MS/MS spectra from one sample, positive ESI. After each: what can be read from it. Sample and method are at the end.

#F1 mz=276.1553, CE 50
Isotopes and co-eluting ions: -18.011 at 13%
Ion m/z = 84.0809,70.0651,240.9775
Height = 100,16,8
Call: Ion C11H22N3O5+, likely [M+H]+ of C11H21N3O5; structure open. A better scan would help confirm this. Confidence 0.77. RT = 16.4 min.
Chance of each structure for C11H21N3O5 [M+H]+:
  0.34 lysylglutamic acid, NCCCCC(N)C(=O)NC(CCC(=O)O)C(=O)O
  0.10 gamma-Glutamyllysine, NCCCCC(NC(=O)CCC(N)C(=O)O)C(=O)O
  0.56 none of these
Fragment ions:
  84.0809 C5H10N+
  70.0651 C4H8N+

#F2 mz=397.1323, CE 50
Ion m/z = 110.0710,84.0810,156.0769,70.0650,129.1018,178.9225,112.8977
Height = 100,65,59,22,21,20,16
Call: Candidate ion formulas, none certain: C20H21N4O3S+ (score 0.71, explains 81%). Top candidate: [M+H]+ of C20H20N4O3S. If C20H21N4O3S+: peaks explained: 156.0769 C6H10N3O2+, 129.1018 C6H13N2O+, 110.0710 C5H8N3+, 84.0810 C5H10N+, 70.0650 C4H8N+. The spectrum may be mixed. RT = 16.4 min

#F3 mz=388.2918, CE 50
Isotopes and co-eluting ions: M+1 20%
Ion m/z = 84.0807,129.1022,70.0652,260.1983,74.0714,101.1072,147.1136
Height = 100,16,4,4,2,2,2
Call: Ion C18H38N5O4+, likely [M+H]+ of C18H37N5O4; structure open. Confidence 0.98. RT = 16.4 min.
Chance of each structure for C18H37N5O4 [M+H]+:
  0.13 lysylleucyllysine, CC(C)CC(NC(=O)C(N)CCCCN)C(=O)NC(CCCCN)C(=O)O
  0.04 leucyllysyllysine, CC(C)CC(N)C(=O)NC(CCCCN)C(=O)NC(CCCCN)C(=O)O
  0.04 lysylisoleucyllysine, CCC(C)C(NC(=O)C(N)CCCCN)C(=O)NC(CCCCN)C(=O)O
  0.79 none of these
Fragment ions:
  129.1022 C6H13N2O+
  84.0807 C5H10N+
  70.0652 C4H8N+

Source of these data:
Sample origin: Escherichia coli
Mass spectrometer: Thermo Orbitrap Exploris 240
Strain: clinical isolate
Time: 4 h
Material: culture supernatant
Dose: 4x MIC
Project: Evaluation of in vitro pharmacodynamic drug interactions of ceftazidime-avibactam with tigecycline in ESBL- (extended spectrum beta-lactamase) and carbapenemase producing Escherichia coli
